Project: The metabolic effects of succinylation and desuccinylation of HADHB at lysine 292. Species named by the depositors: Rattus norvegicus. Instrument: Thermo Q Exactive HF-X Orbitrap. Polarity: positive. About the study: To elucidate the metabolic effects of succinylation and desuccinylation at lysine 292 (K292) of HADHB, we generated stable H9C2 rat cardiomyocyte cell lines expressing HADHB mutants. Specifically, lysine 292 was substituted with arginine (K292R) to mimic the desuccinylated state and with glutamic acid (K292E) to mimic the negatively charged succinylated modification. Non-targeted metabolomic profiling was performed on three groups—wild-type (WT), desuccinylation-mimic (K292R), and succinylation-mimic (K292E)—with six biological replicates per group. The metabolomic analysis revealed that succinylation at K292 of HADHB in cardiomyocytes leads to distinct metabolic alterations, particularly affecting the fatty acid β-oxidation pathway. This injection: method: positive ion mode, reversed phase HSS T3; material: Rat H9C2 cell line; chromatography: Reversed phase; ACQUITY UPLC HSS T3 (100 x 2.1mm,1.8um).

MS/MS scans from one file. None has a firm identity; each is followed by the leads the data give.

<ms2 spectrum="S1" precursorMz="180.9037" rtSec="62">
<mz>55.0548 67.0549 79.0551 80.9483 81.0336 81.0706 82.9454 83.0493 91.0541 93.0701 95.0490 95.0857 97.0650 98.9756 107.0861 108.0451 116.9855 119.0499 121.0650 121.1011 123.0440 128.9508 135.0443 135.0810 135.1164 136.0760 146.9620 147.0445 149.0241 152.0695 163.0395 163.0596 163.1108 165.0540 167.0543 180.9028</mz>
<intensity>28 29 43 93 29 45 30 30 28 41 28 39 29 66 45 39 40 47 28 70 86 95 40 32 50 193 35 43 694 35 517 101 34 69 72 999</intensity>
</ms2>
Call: Reads as inorganic or metal-containing ion. A better scan would help confirm this.

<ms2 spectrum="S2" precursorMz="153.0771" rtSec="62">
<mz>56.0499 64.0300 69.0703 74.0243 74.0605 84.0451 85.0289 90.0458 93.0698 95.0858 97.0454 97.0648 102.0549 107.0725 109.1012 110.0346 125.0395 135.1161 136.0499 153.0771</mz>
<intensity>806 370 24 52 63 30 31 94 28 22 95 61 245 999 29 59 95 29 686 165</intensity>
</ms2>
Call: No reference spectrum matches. No confident formula. Precursor loses NH3 to 136.0499, CH2O2 to 107.0725. Small ions: 102.0549 C4H8NO2+, 97.0648 C6H9O+, 74.0605 C3H8NO+, 74.0243 C2H4NO2+, 56.0499 C3H6N+.

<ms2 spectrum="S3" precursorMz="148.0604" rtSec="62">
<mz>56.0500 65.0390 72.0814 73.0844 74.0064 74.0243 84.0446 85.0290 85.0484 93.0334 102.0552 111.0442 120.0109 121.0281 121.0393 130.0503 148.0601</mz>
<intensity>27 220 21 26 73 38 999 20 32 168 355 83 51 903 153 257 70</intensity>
<assignment>"" "" "" "" "" "" "C4H6NO+" "" "" "" "C4H8NO2+" "" "" "" "" "C5H8NO3+" "C5H10NO4+ precursor"</assignment>
</ms2>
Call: Likely glutamic acid, NC(CCC(=O)O)C(=O)O (C5H9NO4, [M+H]+).
Structure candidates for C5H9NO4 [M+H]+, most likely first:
- glutamic acid, NC(CCC(=O)O)C(=O)O 0.88
- not listed 0.12

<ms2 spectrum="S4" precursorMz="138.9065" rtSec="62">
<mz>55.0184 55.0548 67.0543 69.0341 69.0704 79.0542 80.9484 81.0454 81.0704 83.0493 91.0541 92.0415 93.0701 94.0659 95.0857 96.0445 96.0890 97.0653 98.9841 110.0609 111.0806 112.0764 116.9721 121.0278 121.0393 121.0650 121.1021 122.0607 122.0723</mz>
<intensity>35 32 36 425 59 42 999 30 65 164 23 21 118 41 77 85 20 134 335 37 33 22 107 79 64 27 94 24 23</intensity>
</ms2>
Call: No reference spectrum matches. No confident formula.

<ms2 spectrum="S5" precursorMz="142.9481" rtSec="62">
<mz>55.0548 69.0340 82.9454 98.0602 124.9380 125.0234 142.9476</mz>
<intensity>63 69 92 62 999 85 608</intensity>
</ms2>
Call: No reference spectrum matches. No confident formula. Precursor loses H2O to 124.9380.

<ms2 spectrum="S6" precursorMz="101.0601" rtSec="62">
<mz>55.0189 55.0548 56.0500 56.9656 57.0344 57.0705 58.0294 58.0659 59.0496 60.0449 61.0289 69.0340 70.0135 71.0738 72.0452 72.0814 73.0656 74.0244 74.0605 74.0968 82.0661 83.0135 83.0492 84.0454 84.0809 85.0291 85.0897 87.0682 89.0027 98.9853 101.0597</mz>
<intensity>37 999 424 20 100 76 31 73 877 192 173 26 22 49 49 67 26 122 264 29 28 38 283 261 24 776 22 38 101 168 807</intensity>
<assignment>"" "C4H7+" "" "" "C3H5O+" "C4H9+" "" "" "C3H7O+" "" "C2H5O2+" "" "" "" "" "" "" "" "" "" "" "" "C5H7O+" "" "" "C4H5O2+" "" "" "" "" "C5H9O2+ precursor"</assignment>
</ms2>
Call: Likely formula C5H8O2 ([M+H]+, ion C5H9O2+).
Structure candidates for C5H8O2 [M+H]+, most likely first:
- 5-valerolactone, O=C1CCCCO1 0.45
- 4-pentenoic acid, C=CCCC(=O)O 0.05
- Gamma-Valerolactone, CC1CCC(=O)O1 0.05
- Glutaraldehyde, O=CCCCC=O 0.03
- not listed 0.42

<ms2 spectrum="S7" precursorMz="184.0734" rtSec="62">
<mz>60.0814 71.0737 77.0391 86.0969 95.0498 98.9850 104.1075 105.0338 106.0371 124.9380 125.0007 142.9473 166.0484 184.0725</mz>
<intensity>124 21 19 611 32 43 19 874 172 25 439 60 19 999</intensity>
<assignment>"C3H10N+ protonated trimethylamine" "" "" "C5H12N+" "" "H4O4P+" "" "" "" "" "C2H6O4P+" "" "" "C5H15NO4P+ precursor"</assignment>
</ms2>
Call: C5H15NO4P, seen as [M]+; assigned to Phosphocholine, C[N+](C)(C)CCOP(=O)([O-])O. A better scan would help confirm this.
Structure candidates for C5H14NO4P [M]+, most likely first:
- Phosphocholine, C[N+](C)(C)CCOP(=O)([O-])O 0.90
- not listed 0.10

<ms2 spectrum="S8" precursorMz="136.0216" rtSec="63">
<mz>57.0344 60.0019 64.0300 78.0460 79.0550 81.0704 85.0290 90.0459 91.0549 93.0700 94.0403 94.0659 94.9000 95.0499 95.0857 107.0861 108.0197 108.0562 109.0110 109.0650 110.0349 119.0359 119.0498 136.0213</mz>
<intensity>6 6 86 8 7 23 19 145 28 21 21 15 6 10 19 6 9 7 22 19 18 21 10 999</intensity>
<assignment>"" "" "C5H4+•" "" "" "" "" "C7H6+•" "" "" "" "" "" "" "" "" "" "" "C6H5S+" "" "" "" "" "C7H6NS+ precursor"</assignment>
</ms2>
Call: Tentative composition C7H6NS+.

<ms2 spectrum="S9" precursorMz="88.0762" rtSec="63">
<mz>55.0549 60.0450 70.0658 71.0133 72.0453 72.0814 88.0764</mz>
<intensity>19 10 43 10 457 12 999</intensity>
<assignment>"" "" "C4H8N+" "" "C3H6NO+" "" "C4H10NO+ precursor"</assignment>
</ms2>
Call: Likely formula C4H9NO ([M+H]+, ion C4H10NO+).
Structure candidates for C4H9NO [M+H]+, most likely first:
- Dimethylacetamide, CC(=O)N(C)C 0.34
- Butyramide, CCCC(N)=O 0.14
- Isobutyramide, CC(C)C(N)=O 0.11
- 3-aminobut-3-en-1-ol, C=C(N)CCO 0.04
- 3-iminobutan-1-ol, CC(=N)CCO 0.04
- not listed 0.33

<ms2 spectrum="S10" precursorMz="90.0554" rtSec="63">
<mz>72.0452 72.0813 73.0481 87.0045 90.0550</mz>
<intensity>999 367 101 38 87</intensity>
<assignment>"C3H6NO+" "" "" "" "C3H8NO2+ precursor"</assignment>
</ms2>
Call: Likely formula C3H7NO2 ([M+H]+, ion C3H8NO2+).
Structure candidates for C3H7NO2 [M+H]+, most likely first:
- Alanine, CC(N)C(=O)O 0.23
- 1-amino-1-hydroxypropan-2-one, CC(=O)C(N)O 0.04
- not listed 0.73

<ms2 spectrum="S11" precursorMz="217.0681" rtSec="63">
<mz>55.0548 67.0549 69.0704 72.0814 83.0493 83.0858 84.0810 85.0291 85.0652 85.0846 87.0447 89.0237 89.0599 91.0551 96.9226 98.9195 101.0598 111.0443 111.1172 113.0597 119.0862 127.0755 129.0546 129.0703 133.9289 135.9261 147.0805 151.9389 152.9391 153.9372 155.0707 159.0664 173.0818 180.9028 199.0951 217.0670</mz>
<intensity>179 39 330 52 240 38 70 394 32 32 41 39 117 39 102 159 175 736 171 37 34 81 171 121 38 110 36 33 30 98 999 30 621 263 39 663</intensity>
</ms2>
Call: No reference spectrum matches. No confident formula. Small ions: 129.0703 C10H9+, 101.0598 C5H9O2+, 89.0599 C4H9O2+, 55.0548 C4H7+.

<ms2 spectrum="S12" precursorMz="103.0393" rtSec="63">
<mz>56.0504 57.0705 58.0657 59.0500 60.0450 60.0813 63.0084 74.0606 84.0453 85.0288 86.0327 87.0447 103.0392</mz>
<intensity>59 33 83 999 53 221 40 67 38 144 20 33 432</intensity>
<assignment>"" "" "" "C3H7O+" "" "" "" "" "" "C4H5O2+" "" "" "C4H7O3+ precursor"</assignment>
</ms2>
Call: Likely formula C4H6O3 ([M+H]+, ion C4H7O3+).
Structure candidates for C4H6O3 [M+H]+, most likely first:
- Propylene carbonate, CC1COC(=O)O1 0.22
- 4,4-dimethyl-1,3-dioxetan-2-one, CC1(C)OC(=O)O1 0.10
- 4,4-dimethyldioxetan-3-one, CC1(C)OOC1=O 0.04
- not listed 0.64

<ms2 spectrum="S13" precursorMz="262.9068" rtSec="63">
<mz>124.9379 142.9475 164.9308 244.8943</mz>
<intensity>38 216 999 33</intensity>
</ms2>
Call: Reads as inorganic or metal-containing ion.

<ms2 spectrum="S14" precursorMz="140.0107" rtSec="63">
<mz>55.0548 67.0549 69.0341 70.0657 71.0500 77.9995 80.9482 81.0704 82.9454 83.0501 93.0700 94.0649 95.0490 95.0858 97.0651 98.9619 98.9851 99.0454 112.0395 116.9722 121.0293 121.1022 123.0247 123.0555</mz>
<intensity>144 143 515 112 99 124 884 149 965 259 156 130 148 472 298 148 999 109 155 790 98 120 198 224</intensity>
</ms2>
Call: Ion formula C4H7KNO2+; adduct and structure open. Another ion of the same compound would help confirm this. Some main peaks are unassigned, so the spectrum may be mixed.

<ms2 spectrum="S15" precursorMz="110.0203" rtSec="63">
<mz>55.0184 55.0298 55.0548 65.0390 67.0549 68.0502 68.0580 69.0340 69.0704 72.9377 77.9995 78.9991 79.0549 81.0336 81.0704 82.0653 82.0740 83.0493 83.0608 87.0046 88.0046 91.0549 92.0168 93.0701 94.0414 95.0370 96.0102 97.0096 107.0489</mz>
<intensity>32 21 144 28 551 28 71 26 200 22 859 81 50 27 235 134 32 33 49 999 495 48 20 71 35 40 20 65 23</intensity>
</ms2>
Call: Probably not a sample metabolite as such: magnesium adduct ion, MgC2H4N3O+. A better scan would help confirm this.

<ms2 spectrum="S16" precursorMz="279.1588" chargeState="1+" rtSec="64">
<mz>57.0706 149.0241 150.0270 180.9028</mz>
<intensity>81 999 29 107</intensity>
<assignment>"C4H9+" "C8H5O3+" "" ""</assignment>
</ms2>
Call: Tentatively Dibutyl phthalate, CCCCOC(=O)c1ccccc1C(=O)OCCCC or a related isomer (C16H22O4, [M+H]+). Class: Benzene and substituted derivatives.
Structure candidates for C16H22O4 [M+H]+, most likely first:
- Dibutyl phthalate, CCCCOC(=O)c1ccccc1C(=O)OCCCC 0.68
- Diisobutyl phthalate, CC(C)COC(=O)c1ccccc1C(=O)OCC(C)C 0.09
- not listed 0.23
